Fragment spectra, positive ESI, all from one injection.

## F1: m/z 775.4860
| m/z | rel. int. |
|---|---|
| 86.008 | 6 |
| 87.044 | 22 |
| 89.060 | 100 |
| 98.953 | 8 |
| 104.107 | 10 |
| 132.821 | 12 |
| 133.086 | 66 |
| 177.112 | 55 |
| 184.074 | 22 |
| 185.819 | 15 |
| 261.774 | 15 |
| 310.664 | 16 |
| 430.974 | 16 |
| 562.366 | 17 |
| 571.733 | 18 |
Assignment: Fragments with one fitting formula: 104.107 C5H14NO+, 89.060 C4H9O2+, 87.044 C4H7O2+. Possible markers: 89.060 (polyethylene glycol unit). Formula: undetermined. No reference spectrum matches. The spectrum may be mixed. tR 2.8 min. CE 35.

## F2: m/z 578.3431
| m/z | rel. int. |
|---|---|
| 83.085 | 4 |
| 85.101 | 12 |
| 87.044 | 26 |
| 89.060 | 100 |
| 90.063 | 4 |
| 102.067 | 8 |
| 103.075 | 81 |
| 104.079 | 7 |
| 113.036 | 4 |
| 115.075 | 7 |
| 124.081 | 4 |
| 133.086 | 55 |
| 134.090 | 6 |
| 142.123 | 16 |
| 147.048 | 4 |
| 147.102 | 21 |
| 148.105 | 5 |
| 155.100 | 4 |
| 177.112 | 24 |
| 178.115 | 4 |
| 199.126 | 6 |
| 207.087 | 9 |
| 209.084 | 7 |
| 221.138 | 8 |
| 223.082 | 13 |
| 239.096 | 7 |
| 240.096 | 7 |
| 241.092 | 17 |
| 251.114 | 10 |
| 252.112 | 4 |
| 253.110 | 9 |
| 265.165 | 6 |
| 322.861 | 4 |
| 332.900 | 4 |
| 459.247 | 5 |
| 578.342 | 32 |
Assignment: Fragments with one fitting formula: 147.102 C7H15O3+, 142.123 C8H16NO+, 115.075 C6H11O2+, 103.075 C5H11O2+, 89.060 C4H9O2+, 87.044 C4H7O2+, 85.101 C6H13+. Possible markers: 89.060 (polyethylene glycol unit). Formula candidates: C26H54NNaO9P+ (97% of fragment height). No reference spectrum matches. The spectrum may be mixed. tR 2.4 min. CE 35.

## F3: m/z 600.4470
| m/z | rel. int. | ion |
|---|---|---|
| 81.070 | 5 | C6H9+ |
| 83.086 | 6 | C6H11+ |
| 85.101 | 9 | C6H13+ |
| 87.044 | 15 | C4H7O2+ |
| 89.060 | 100 |  |
| 91.999 | 4 |  |
| 95.086 | 5 | C7H11+ |
| 111.044 | 4 | C6H7O2+ |
| 133.086 | 85 |  |
| 135.117 | 5 | C10H15+ |
| 153.128 | 5 | C10H17O+ |
| 163.112 | 8 | C11H15O+ |
| 177.112 | 36 |  |
| 181.122 | 12 | C11H17O2+ |
| 191.107 | 6 | C12H15O2+ |
| 209.118 | 4 | C12H17O3+ |
| 211.812 | 4 |  |
| 218.804 | 4 |  |
| 221.139 | 16 |  |
| 227.128 | 10 | C12H19O4+ |
| 237.831 | 5 |  |
| 243.999 | 4 |  |
| 265.143 | 6 | C15H21O4+ |
| 283.155 | 24 | C15H23O5+ |
| 283.174 | 8 |  |
| 297.363 | 4 |  |
| 301.165 | 14 | C15H25O6+ |
| 339.290 | 28 | C21H39O3+ |
| 415.255 | 84 | C21H37NO7+• |
| 439.687 | 5 |  |
| 491.583 | 5 |  |
| 547.400 | 11 | C33H55O6+ (loss of 2 H2O + NH3) |
| 565.410 | 43 | C33H57O7+ (loss of H2O + NH3) |
| 583.443 | 28 | C33H61NO7+• |
Assignment: Tentative composition C33H62NO8+. tR 2.9 min. CE 35.

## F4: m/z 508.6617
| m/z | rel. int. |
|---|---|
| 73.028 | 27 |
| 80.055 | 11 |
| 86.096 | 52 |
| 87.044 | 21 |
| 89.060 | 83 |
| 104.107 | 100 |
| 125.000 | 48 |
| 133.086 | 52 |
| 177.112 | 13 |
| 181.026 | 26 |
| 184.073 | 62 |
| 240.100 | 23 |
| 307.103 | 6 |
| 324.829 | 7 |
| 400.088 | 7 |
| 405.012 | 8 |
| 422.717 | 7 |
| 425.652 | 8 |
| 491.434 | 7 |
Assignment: Fragments with one fitting formula: 104.107 C5H14NO+, 89.060 C4H9O2+, 87.044 C4H7O2+, 86.096 C5H12N+, 73.028 C3H5O2+. Possible markers: 104.107 (choline), 89.060 (polyethylene glycol unit). Formula: undetermined. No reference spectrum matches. The spectrum may be mixed. tR 3.0 min. CE 35.

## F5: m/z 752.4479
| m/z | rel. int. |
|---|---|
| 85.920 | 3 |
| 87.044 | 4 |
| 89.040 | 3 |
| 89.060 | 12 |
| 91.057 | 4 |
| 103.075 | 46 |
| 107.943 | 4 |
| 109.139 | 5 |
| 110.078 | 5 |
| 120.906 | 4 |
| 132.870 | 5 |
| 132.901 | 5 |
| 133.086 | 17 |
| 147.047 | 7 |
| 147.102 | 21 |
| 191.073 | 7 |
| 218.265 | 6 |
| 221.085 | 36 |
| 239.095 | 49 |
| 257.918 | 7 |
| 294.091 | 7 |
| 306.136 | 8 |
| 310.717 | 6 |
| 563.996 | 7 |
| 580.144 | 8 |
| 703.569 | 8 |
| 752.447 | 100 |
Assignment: Fragments with one fitting formula: 147.102 C7H15O3+, 103.075 C5H11O2+, 89.060 C4H9O2+, 87.044 C4H7O2+. Possible markers: 89.060 (polyethylene glycol unit). Formula candidates: C38H68NNaO10P+ (63% of fragment height); C33H70NO15S+ (67% of fragment height). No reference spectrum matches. tR 2.3 min. CE 35.

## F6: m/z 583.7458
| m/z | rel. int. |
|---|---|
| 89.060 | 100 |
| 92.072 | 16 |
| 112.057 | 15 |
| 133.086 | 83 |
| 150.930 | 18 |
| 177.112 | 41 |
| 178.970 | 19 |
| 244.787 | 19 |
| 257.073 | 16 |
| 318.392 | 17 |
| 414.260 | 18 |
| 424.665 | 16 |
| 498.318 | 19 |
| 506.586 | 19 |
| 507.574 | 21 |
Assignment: Fragments with one fitting formula: 89.060 C4H9O2+. Possible markers: 89.060 (polyethylene glycol unit). Formula: undetermined. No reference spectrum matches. The spectrum may be mixed. tR 3.1 min. CE 35.

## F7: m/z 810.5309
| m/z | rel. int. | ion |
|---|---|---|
| 93.914 | 19 |  |
| 97.101 | 31 | C7H13+ |
| 158.191 | 32 | C10H24N+ |
| 184.074 | 88 | C5H15NO4P+ |
| 227.129 | 82 | C12H19O4+ |
| 247.118 | 35 | C11H19O6+ |
| 260.312 | 31 |  |
| 286.988 | 32 |  |
| 495.333 | 64 | C28H47O7+ |
| 567.972 | 39 |  |
| 587.470 | 100 | C37H63O5+ |
| 645.699 | 41 |  |
| 757.559 | 61 |  |
Assignment: Tentative composition C44H77NO10P+. Class: Glycerophospholipids. A better scan would help confirm this. tR 3.0 min. CE 35.

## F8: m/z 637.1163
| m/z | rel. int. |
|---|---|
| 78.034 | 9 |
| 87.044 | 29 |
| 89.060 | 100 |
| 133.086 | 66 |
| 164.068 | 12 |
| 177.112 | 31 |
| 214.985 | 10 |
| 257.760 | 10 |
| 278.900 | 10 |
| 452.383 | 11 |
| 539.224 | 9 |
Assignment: Fragments with one fitting formula: 89.060 C4H9O2+, 87.044 C4H7O2+, 78.034 C5H4N+. Possible markers: 89.060 (polyethylene glycol unit). Formula: undetermined. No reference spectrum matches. The spectrum may be mixed. tR 2.7 min. CE 35.

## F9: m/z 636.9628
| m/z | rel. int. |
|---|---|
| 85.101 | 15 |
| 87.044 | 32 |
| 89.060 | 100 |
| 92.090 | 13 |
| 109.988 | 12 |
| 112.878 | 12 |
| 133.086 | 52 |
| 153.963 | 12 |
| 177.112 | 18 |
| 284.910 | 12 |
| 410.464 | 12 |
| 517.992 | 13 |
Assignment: Fragments with one fitting formula: 89.060 C4H9O2+, 87.044 C4H7O2+, 85.101 C6H13+. Possible markers: 89.060 (polyethylene glycol unit). Formula: undetermined. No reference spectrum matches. The spectrum may be mixed. tR 3.2 min. CE 35.

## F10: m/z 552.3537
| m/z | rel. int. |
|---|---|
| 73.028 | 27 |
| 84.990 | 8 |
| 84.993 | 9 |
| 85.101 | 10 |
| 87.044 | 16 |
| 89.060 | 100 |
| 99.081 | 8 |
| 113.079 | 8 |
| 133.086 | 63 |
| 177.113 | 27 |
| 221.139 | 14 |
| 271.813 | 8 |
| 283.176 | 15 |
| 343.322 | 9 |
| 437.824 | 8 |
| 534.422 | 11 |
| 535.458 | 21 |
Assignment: Formula candidates: C30H50NO8+ (69% of fragment height). Under C30H50NO8+: peaks explained: 283.176 C12H27O7+, 99.081 C6H11O+, 87.044 C4H7O2+, 85.101 C6H13+, 73.028 C3H5O2+. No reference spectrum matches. tR 3.6 min. CE 35.

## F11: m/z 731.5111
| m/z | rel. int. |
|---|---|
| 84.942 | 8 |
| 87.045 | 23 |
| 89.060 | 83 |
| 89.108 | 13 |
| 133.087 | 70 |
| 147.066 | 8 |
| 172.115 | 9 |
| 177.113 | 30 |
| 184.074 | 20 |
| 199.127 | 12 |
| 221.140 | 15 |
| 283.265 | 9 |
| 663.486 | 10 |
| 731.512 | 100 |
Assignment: Fragments with one fitting formula: 89.108 C4H13N2+, 89.060 C4H9O2+, 87.045 C4H7O2+. Possible markers: 89.060 (polyethylene glycol unit). Formula: undetermined. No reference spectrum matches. tR 3.3 min. CE 35.

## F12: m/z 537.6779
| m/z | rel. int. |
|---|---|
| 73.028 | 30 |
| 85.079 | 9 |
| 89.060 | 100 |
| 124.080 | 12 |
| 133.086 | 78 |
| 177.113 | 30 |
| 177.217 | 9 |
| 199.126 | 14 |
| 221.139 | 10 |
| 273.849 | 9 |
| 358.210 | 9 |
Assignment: Fragments with one fitting formula: 89.060 C4H9O2+, 73.028 C3H5O2+. Possible markers: 89.060 (polyethylene glycol unit). Formula: undetermined. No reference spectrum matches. tR 3.6 min. CE 35.

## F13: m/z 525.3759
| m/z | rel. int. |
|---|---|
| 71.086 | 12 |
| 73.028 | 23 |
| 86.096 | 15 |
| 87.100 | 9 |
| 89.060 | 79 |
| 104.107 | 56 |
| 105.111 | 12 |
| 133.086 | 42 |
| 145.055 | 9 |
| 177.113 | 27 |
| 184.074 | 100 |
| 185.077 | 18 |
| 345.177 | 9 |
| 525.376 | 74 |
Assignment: The ion is C26H55NO7P+. Class: Glycerophospholipids. The selected precursor is its M+1 isotope peak. tR 3.0 min. CE 35.

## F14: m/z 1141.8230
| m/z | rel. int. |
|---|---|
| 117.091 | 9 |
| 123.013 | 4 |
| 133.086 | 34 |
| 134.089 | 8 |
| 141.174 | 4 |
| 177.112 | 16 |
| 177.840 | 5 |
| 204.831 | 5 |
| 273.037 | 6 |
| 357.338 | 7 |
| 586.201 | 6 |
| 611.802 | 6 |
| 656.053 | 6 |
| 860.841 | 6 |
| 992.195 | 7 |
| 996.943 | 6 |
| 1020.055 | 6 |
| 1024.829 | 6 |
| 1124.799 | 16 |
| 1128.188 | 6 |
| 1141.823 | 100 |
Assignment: Tentative composition C56H118NO21+. The selected precursor is its M+1 isotope peak. tR 2.7 min. CE 35.

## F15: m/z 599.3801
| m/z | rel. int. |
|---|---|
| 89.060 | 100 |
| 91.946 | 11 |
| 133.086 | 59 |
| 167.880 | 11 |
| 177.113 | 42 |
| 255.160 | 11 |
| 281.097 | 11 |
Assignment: Formula candidates: C32H55O10+ (82% of fragment height). Under C32H55O10+: assigned ions: 281.097 C21H13O+, 255.160 C14H23O4+, 89.060 C4H9O2+. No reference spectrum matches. The spectrum may be mixed. tR 2.4 min. CE 35.

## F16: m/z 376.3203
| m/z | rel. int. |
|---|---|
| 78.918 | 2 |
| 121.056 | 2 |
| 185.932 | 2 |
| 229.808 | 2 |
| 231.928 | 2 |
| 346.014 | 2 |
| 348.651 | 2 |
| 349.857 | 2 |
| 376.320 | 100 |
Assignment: Tentative composition C24H42NO2+. A better scan would help confirm this. tR 2.4 min. CE 35.

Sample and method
Organism: Homo sapiens
Acquired on: Obitrap ID-X Tribrid
This injection: clinical group: deceased body donor; time: 2-10 days (fresh, pre-placement); method: reversed-phase C18, positive ESI, lipidomics; material: tibial bone; decomposition stage: Fresh
Title: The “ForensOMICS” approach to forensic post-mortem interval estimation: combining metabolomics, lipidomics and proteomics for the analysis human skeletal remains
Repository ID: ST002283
